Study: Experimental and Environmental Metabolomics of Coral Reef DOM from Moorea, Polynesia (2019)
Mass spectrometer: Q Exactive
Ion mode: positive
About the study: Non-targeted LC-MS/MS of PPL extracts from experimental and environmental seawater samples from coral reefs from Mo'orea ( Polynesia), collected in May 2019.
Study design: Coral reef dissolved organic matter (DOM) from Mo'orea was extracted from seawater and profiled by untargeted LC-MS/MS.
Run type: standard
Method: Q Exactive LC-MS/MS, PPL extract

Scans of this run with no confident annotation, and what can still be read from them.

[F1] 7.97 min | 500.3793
**large, > 25 %** 117.0911 [C6H13O2+]; 175.1330 [C9H19O3+]
**medium, 5–25 %** 97.0648 [C6H9O+]; 109.0648 [C7H9O+]; 115.0754 [C6H11O2+]; 233.1749 [C12H25O4+]; 327.1599; 387.1830; 433.1888; 465.2213
Result: [M+NH4]+ of C24H50O9; probably PPG (8), CC(O)COC(C)COC(C)COC(C)COC(C)COC(C)COC(C)COC(C)CO or a near isomer. Class: Organooxygen compounds. Estimated probability 0.81.
Candidates for C24H50O9 [M+NH4]+, with the chance of each: PPG (8), CC(O)COC(C)COC(C)COC(C)COC(C)COC(C)COC(C)COC(C)CO (21%); other (79%)

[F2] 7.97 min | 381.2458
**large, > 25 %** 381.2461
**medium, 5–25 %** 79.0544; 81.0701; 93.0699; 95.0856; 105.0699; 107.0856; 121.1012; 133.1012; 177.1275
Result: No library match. Candidate ion formulas, none certain: C22H37O3S+ 0.55. Under C22H37O3S+: peaks explained: 177.1275 C12H17O+, 133.1012 C10H13+, 121.1012 C9H13+, 107.0856 C8H11+, 105.0699 C8H9+, 95.0856 C7H11+, 93.0699 C7H9+, 81.0701 C6H9+, 79.0544 C6H7+.

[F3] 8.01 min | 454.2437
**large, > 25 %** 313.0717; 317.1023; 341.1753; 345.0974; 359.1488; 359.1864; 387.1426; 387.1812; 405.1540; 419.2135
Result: Ion C23H36NO8+, likely [M+NH4]+ of C23H32O8; structure open. Some main peaks are unassigned, so the spectrum may be mixed.

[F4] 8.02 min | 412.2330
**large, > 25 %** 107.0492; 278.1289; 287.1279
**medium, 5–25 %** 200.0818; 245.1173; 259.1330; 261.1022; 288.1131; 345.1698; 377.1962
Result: Tentative composition C21H34NO7+.

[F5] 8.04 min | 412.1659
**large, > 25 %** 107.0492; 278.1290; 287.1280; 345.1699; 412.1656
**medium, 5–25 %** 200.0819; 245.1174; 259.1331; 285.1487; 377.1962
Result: C25H21N3O3, seen as [M+H]+; assigned to Coelenteramide, O=C(Cc1ccc(O)cc1)Nc1ncc(-c2ccc(O)cc2)nc1Cc1ccccc1.

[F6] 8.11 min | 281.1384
**large, > 25 %** 99.0441 [C5H7O2+ loss of C10H14O3]; 109.0649 [C7H9O+ loss of C8H12O4]; 151.0754 [C9H11O2+ loss of C6H10O3]; 161.0962 [C11H13O+ loss of C4H8O4]; 189.0911 [C12H13O2+ loss of C3H8O3]; 203.1067 [C13H15O2+ loss of C2H6O3]; 221.1170 [C13H17O3+ loss of C2H4O2]; 227.1431; 231.1018 [C14H15O3+ loss of CH6O2]; 249.1124 [C14H17O4+ loss of CH4O]
Result: Ion C15H21O5+, likely [M+H]+ of C15H20O5; structure open. Estimated probability 0.87.

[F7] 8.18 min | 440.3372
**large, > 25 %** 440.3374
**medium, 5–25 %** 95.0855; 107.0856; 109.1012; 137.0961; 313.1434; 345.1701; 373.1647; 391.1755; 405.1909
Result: Tentative composition C25H46NO5+. The call may need more than this one scan.

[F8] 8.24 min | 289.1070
**large, > 25 %** 243.0654 [C14H11O4+ loss of C2H6O]
**medium, 5–25 %** 119.0856 [C9H11+ loss of C7H6O5]; 159.1169 [C12H15+ loss of C4H2O5]; 197.0597 [C13H9O2+ loss of C3H8O3]; 221.1537; 225.0547 [C14H9O3+ loss of C2H8O2]; 229.0852 [C14H13O3+ loss of C2H4O2]; 229.1209; 257.0826; 271.1695
Result: Ion C16H17O5+, likely [M+H]+ of C16H16O5; structure open. Estimated probability 0.85.
